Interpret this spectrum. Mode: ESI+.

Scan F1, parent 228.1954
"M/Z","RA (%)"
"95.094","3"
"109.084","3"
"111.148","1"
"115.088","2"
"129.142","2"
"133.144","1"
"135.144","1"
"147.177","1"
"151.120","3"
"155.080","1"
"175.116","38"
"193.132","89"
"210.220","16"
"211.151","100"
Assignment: Best ion formula, uncertain: C13H26NO2+. This scan alone may not settle the call. Much of the strong signal is not assigned to this ion. Observed at 10.3 min.

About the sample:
Species: Homo sapiens
Material: plasma
Method: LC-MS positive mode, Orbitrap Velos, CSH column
Extract: modified Folch chloroform/methanol
Data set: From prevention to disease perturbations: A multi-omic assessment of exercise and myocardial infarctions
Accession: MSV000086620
